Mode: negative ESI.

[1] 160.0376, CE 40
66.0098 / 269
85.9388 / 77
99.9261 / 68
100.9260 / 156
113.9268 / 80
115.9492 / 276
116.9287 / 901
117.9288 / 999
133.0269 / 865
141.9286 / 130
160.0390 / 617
Ion formula probably C5H2N7-. Much of the strong signal is not assigned to this ion. The spectrum may be mixed. tR 69 s.

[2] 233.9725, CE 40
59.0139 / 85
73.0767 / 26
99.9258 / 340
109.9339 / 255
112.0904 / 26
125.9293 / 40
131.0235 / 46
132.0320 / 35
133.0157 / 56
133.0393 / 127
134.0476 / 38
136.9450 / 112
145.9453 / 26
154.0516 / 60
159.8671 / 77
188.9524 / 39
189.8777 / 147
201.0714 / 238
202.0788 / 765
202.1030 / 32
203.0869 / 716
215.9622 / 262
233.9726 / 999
Neutral losses: H2O to 215.9622. Low-mass fragments fit 59.0139 C2H3O2-. tR 70 s.

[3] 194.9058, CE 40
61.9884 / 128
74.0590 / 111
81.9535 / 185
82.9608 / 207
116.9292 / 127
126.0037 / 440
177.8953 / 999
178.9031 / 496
Likely inorganic or metal-containing ion. tR 73 s.

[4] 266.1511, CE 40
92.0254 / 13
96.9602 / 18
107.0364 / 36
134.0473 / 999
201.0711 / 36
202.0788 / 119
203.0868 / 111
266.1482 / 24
Ion formula C12H25O4S-; adduct and structure open. What was isolated is the M+1 isotope of that ion. The spectrum may be mixed. tR 74 s.

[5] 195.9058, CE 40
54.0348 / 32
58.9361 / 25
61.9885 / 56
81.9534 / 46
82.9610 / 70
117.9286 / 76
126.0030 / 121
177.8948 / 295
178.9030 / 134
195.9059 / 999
Likely inorganic or metal-containing ion. tR 78 s.

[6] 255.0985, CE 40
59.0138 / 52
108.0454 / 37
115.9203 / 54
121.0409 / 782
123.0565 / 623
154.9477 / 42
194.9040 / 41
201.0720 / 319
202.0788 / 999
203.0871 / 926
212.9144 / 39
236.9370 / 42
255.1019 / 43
Ion formula probably C11H15N2O5-. The spectrum may be mixed. tR 80 s.

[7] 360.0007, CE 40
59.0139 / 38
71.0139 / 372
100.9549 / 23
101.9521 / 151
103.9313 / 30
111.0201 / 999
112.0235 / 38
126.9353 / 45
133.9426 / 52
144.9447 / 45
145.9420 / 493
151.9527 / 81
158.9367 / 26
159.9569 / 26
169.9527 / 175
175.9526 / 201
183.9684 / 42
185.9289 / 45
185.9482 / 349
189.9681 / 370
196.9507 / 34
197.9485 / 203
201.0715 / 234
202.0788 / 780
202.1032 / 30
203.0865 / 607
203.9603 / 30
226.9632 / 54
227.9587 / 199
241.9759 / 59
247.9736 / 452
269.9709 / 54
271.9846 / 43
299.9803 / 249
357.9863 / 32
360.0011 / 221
Likely inorganic or metal-containing ion. tR 81 s.

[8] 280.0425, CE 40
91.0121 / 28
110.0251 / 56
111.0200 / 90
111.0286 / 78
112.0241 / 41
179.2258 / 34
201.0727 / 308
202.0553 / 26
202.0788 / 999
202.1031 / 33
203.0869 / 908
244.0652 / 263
Neutral losses: HCl to 244.0652. Low-mass fragments fit 110.0251 C5H4NO2-. tR 81 s.

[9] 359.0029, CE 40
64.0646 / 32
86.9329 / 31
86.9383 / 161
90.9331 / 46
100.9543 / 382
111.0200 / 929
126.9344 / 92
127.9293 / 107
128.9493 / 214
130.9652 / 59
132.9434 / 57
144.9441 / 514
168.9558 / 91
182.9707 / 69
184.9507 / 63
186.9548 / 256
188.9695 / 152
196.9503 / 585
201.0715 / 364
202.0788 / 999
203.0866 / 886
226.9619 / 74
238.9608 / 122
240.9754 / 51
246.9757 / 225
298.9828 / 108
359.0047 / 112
Likely inorganic or metal-containing ion. tR 82 s.

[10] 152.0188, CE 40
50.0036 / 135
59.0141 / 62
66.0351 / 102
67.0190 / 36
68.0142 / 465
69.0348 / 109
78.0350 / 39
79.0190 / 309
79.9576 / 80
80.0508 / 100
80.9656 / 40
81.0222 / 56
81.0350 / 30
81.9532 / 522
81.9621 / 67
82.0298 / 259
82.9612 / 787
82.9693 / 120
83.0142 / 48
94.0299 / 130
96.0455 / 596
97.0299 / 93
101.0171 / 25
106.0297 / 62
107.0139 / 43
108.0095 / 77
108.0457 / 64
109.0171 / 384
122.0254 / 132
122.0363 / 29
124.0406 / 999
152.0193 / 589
Low-mass fragments fit 94.0299 C5H4NO-, 82.0298 C4H4NO-, 80.0508 C5H6N-, 79.0190 C5H3O-, 68.0142 C3H2NO-, 66.0351 C4H4N-. The spectrum may be mixed. tR 83 s.

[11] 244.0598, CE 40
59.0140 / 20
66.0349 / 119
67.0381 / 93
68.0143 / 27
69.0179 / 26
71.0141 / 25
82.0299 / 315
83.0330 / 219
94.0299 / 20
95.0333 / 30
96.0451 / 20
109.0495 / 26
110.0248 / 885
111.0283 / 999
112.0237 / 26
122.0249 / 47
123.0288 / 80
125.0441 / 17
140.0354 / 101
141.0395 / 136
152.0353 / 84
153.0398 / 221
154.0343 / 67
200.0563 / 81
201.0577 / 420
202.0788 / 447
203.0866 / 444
Low-mass fragments fit 140.0354 C6H6NO3-, 110.0248 C5H4NO2-, 82.0299 C4H4NO-, 66.0349 C4H4N-. The spectrum may be mixed. tR 84 s.

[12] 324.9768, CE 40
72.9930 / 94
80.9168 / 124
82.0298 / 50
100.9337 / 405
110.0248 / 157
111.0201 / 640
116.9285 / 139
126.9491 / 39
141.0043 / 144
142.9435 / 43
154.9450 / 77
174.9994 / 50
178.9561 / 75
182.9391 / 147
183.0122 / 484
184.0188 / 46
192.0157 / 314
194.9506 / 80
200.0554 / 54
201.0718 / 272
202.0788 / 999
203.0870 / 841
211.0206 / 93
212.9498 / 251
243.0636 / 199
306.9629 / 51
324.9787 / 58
Low-mass fragments fit 111.0201 C4H3N2O2-, 110.0248 C5H4NO2-, 72.9930 C2HO3-. The spectrum may be mixed. tR 84 s.

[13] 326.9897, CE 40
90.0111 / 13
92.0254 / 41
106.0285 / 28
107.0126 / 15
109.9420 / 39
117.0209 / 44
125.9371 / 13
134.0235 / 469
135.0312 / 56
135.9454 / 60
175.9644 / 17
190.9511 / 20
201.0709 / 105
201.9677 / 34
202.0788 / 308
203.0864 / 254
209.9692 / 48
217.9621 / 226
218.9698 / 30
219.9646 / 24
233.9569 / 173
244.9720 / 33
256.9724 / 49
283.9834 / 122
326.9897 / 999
Neutral losses: HNCO to 283.9834. Low-mass fragments fit 135.0312 C5H3N4O-, 92.0254 C4H2N3-. tR 84 s.

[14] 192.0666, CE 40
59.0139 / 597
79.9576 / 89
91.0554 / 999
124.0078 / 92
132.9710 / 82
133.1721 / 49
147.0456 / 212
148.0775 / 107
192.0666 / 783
[M-H]- of C10H11NO3, probably N-Formyl-phenylalanine, O=CNC(Cc1ccccc1)C(=O)O. tR 86 s.
Fragment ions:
192.0666 C10H10NO3- precursor
148.0775 C9H10NO- (CO2 lost)
147.0456 C9H7O2- (CH3NO lost)
91.0554 C7H7- (*Cc1ccccc1)
59.0139 C2H3O2- acetate or sugar cross-ring ion
Structure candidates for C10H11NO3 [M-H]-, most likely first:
N-Formyl-phenylalanine, O=CNC(Cc1ccccc1)C(=O)O, p=73%
(1-formamido-2-phenylethyl) formate, O=CNC(Cc1ccccc1)OC=O, p=6%
other, p=21%

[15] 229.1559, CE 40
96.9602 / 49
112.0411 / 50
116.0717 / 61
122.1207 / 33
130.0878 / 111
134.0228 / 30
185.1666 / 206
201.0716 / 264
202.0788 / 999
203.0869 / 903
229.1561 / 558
Neutral losses: CO2 to 185.1666. Low-mass fragments fit 130.0878 C6H12NO2-, 116.0717 C5H10NO2-. tR 87 s.

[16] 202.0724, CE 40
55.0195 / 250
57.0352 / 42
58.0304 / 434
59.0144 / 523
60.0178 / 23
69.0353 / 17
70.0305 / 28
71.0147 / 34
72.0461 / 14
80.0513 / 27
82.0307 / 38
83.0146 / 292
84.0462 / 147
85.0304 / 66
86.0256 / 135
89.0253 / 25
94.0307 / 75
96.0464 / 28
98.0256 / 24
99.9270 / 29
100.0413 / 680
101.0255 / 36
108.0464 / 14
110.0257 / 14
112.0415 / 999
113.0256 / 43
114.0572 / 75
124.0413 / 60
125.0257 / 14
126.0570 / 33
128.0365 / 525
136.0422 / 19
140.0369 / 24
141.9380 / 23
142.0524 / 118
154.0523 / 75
Neutral losses: C2H4O2 to 142.0524. Low-mass fragments fit 59.0144 C2H3O2-, 58.0304 C2H4NO-, 55.0195 C3H3O-. tR 87 s.

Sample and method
MS platform: Thermo Orbitrap Exploris 120
This injection: run type: pooled QC; material: Colon; chromatography: HILIC; Premier ZHILIC column (2.1 × 100 mm, 1.7 μm)
Data set: In Vivo Metabolic Flux Analysis of Glycolysis and the Pentose Phosphate Pathway Using U-¹³C-Glucose Stable Isotope Tracing
